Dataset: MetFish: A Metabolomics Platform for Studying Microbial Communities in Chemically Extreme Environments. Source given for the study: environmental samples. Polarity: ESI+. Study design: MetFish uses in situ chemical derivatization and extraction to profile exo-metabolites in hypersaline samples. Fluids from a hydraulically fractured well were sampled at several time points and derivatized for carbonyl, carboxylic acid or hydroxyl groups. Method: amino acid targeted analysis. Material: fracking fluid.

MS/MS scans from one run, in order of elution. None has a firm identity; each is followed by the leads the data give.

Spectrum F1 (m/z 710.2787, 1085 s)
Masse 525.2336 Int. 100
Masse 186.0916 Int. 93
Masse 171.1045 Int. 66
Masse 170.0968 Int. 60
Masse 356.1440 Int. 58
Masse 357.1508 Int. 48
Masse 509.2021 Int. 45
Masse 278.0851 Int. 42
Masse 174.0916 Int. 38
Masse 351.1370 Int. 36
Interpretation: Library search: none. Formula: undetermined.

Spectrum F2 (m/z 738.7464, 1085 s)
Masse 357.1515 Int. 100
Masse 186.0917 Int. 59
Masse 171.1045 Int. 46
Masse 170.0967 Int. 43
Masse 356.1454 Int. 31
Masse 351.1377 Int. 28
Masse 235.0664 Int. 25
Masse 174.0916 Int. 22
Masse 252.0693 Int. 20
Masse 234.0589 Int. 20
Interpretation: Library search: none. Ranked ion formulas (unconfirmed): C46H96N3O3+ (72% of fragment height).

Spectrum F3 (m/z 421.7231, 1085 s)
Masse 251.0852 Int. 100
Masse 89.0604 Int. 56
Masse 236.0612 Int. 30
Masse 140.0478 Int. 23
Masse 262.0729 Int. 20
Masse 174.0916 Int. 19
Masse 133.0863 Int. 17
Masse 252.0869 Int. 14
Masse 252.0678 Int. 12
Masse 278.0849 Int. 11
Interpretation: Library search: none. Formula: undetermined. Small ions: 133.0863 C6H13O3+, 89.0604 C4H9O2+. Often a marker: 133.0863 (polyethylene glycol unit), 89.0604 (polyethylene glycol unit); isomers are possible.

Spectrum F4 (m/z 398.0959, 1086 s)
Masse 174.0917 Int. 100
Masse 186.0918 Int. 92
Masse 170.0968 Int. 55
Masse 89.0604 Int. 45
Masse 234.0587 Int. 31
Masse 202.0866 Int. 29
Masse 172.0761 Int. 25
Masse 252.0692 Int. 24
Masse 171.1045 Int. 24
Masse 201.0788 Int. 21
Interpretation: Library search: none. Formula: undetermined. Small ions: 89.0604 C4H9O2+. Often a marker: 89.0604 (polyethylene glycol unit); isomers are possible.

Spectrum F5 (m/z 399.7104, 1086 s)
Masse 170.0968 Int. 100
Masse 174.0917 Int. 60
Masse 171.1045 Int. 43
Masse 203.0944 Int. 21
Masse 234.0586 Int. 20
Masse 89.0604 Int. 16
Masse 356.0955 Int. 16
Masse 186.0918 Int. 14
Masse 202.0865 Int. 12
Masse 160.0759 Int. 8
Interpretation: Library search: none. Formula: undetermined. Small ions: 89.0604 C4H9O2+. Often a marker: 89.0604 (polyethylene glycol unit); isomers are possible.

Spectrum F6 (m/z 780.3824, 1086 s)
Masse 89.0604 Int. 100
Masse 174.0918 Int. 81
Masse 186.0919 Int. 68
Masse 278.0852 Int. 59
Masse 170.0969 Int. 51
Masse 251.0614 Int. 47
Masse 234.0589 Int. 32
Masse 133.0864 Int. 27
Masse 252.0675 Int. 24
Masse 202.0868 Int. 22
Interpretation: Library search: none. Formula: undetermined. Small ions: 133.0864 C6H13O3+, 89.0604 C4H9O2+. Often a marker: 133.0864 (polyethylene glycol unit), 89.0604 (polyethylene glycol unit); isomers are possible.

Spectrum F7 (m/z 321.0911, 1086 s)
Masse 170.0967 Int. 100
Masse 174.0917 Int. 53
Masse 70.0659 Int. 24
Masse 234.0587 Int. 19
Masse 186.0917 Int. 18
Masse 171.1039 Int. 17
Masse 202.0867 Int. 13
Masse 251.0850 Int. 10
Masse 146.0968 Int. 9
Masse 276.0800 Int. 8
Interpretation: Reads as calcium adduct ion (CaC9H21N4O4S+). (p = 0.52)

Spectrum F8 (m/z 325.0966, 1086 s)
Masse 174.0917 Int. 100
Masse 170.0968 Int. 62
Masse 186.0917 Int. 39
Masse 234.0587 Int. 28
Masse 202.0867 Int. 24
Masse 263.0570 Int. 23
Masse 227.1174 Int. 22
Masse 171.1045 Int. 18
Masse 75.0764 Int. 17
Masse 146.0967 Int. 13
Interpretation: Reads as calcium adduct ion (CaC15H20NO3Na+). (p = 0.53)

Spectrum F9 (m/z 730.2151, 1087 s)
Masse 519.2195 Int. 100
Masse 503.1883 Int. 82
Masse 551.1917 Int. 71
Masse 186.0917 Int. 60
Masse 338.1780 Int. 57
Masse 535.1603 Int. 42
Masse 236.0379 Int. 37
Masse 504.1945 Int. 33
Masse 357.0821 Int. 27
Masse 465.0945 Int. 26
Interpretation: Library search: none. Formula: undetermined.

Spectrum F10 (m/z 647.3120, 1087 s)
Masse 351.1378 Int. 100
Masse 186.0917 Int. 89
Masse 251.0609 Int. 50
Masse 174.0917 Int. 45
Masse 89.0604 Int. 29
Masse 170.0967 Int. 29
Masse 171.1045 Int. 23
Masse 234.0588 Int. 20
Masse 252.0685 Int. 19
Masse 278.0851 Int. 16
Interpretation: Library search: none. Formula: undetermined. Small ions: 89.0604 C4H9O2+. Often a marker: 89.0604 (polyethylene glycol unit); isomers are possible.

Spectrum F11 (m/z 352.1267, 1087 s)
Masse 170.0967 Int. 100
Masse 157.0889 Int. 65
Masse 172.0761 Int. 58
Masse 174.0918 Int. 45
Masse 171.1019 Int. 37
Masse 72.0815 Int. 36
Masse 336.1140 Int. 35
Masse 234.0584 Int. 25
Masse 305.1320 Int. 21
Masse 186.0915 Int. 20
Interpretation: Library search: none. Formula: undetermined. Small ions: 72.0815 C4H10N+.

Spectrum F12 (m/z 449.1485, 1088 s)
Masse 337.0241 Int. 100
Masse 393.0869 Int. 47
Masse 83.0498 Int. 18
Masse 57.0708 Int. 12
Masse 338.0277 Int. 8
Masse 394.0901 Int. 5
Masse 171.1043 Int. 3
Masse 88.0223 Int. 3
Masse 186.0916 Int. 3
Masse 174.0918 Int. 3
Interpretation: Tentative composition C19H31O8P2+. (p = 0.72).
Peaks: 393.0869: C15H23O8P2+ (loss of C4H8) | 337.0241: C11H15O8P2+ (loss of C8H16) | 83.0498: C5H7O+ | 57.0708: C4H9+
Candidates for C19H30O8P2 [M+H]+, with the chance of each: 0.51 CC(C)(C)c1ccc(OP2(=O)OCC3(COP(=O)(O)OC3)CO2)c(C(C)(C)C)c1 | 0.49 not listed

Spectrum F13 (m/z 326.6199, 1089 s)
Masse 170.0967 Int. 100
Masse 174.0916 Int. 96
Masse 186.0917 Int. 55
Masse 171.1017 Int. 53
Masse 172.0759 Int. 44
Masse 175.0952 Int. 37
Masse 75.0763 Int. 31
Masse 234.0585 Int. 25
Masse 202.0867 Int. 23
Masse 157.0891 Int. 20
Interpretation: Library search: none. Formula: undetermined.

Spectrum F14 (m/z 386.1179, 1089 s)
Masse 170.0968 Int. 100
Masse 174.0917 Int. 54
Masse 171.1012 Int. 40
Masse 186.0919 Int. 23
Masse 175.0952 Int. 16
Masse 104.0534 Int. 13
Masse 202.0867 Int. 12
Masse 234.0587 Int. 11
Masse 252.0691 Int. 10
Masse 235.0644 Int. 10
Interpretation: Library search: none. Ranked ion formulas (unconfirmed): C19H20N3O4S+ (87% of fragment height).

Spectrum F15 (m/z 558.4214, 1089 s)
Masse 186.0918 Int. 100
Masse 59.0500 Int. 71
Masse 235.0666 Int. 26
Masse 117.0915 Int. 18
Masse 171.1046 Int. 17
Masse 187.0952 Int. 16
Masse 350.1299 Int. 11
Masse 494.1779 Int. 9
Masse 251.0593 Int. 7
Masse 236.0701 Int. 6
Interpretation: Tentative composition C27H60NO10+. (p = 0.74).
Peaks: 186.0918: C12H12NO+ | 117.0915: C6H13O2+ | 59.0500: C3H7O+

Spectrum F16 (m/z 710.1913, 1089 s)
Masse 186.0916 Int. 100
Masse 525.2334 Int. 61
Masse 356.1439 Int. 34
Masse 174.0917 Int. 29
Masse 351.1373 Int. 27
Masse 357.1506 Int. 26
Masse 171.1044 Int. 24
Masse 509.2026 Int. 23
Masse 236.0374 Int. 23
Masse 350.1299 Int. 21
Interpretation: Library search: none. Formula: undetermined.

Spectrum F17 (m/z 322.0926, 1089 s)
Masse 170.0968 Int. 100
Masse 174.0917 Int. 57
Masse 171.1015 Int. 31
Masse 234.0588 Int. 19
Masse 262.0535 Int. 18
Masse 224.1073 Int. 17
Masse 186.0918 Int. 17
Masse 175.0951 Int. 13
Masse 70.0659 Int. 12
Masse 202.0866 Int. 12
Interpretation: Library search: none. Formula: undetermined. Small ions: 70.0659 C4H8N+.

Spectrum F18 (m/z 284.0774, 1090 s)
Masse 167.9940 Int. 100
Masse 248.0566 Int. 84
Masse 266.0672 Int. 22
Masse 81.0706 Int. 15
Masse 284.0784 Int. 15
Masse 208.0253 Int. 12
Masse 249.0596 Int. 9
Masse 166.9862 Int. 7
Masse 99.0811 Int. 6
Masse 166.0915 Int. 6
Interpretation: Likely formula C13H17NO2S2 ([M+H]+, ion C13H18NO2S2+). Class: Benzothiazoles. (p = 0.82).
Peaks: 284.0784: C13H18NO2S2+ (precursor) | 266.0672: C13H16NOS2+ (loss of H2O) | 248.0566: C13H14NS2+ (loss of 2 H2O) | 208.0253: C10H10NS2+ (loss of C3H8O2) | 167.9940: C7H6NS2+ (loss of C6H12O2) | 99.0811: C6H11O+ (loss of C7H7NOS2) | 81.0706: C6H9+

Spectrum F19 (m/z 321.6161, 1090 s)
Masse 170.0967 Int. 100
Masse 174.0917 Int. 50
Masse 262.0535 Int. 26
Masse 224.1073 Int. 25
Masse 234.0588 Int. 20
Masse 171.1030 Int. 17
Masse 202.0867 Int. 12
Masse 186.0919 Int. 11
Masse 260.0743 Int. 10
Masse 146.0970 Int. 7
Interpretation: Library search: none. Formula: undetermined.

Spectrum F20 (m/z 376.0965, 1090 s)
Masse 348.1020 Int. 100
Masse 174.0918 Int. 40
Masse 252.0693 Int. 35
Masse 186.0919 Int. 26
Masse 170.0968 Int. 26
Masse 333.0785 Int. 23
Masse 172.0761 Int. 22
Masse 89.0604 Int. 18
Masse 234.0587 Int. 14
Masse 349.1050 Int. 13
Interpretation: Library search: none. Ranked ion formulas (unconfirmed): C17H18N3O5S+ (95% of fragment height). The first would be C17H17N3O5S as [M+H]+. Under C17H18N3O5S+: fragments: 348.1020 C16H18N3O4S+, 252.0693 C12H14NO3S+, 234.0587 C12H12NO2S+, 186.0919 C12H12NO+, 172.0761 C11H10NO+. Losses from the precursor: CO to 348.1020.

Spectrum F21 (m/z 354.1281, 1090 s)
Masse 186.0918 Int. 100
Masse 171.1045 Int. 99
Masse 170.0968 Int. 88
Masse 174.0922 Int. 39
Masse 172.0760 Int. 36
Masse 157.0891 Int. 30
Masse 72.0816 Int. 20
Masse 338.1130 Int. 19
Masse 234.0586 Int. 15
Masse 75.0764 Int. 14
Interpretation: Likely formula C19H19N3O2S ([M+H]+, ion C19H20N3O2S+). (p = 0.73).
Peaks: 234.0586: C12H12NO2S+ (loss of C7H8N2) | 186.0918: C12H12NO+ (loss of C7H8N2OS) | 172.0760: C11H10NO+ (loss of C8H10N2OS) | 157.0891: C11H11N+• | 72.0816: C4H10N+
Candidates for C19H19N3O2S [M+H]+, with the chance of each: 0.22 CN(C)c1cccc2c(S(=O)(=O)NN=Cc3ccccc3)cccc12 | 0.78 not listed

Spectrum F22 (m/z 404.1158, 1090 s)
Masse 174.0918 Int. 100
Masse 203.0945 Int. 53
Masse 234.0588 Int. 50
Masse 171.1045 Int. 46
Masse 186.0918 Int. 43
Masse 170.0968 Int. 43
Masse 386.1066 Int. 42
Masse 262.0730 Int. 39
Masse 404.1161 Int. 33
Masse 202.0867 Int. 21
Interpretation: Tentative composition C20H22NO6S+. (p = 0.56).
Peaks: 404.1161: C20H22NO6S+ (precursor) | 386.1066: C20H20NO5S+ (loss of H2O) | 262.0730: C13H12NO5+ (loss of C7H10OS) | 234.0588: C12H12NO2S+ (loss of C8H10O4) | 203.0945: C12H13NO2+• | 202.0867: C12H12NO2+ | 186.0918: C12H12NO+

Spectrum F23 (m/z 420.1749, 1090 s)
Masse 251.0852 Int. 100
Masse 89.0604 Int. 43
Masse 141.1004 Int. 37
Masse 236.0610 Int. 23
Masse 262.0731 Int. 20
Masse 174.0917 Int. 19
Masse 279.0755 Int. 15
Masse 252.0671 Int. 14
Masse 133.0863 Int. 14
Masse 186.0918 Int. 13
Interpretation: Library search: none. Ranked ion formulas (unconfirmed): C18H27N3NaO7+ (84% of fragment height). Small ions: 89.0604 C4H9O2+. Often a marker: 89.0604 (polyethylene glycol unit); isomers are possible.

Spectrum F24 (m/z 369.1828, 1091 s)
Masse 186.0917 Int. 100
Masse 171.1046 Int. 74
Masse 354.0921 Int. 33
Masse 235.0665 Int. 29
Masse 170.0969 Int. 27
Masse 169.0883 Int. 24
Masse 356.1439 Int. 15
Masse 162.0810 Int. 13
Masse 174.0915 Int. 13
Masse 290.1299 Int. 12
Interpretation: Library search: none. Formula: undetermined.

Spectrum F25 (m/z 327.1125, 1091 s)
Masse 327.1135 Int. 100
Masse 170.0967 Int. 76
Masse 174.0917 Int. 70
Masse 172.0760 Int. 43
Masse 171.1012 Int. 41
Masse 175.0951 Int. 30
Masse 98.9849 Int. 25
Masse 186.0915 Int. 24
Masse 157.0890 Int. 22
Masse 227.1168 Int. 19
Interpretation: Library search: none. Formula: undetermined.

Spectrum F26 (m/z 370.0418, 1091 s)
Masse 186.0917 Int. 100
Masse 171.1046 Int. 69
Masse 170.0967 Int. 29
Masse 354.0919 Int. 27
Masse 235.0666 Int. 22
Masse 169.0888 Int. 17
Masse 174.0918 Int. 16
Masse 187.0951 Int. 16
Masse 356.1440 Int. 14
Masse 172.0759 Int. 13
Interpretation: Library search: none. Ranked ion formulas (unconfirmed): C18H13ClN3O2S+ (69% of fragment height).

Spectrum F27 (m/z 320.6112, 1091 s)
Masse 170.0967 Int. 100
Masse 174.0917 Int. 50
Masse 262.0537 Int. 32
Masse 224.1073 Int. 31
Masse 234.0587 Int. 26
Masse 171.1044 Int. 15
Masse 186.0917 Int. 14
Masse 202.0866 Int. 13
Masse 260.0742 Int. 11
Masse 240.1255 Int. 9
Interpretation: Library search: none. Formula: undetermined.

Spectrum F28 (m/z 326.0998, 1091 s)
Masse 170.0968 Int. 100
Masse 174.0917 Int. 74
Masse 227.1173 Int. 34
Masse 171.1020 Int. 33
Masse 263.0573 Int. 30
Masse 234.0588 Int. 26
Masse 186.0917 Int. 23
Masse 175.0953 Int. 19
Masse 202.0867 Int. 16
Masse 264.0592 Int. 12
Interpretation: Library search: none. Formula: undetermined.

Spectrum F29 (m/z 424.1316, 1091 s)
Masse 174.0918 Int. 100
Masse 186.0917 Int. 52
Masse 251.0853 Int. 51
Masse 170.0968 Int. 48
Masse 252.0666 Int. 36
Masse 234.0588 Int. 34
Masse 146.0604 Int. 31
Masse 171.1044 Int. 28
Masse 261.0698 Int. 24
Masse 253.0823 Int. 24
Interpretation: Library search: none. Formula: undetermined.

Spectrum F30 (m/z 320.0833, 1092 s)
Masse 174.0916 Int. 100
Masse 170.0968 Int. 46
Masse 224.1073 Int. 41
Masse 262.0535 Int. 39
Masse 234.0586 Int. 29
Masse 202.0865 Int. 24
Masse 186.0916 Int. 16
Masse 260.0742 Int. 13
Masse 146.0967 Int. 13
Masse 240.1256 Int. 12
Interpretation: Reads as calcium adduct ion (CaC11H22NO5S+). (p = 0.53)
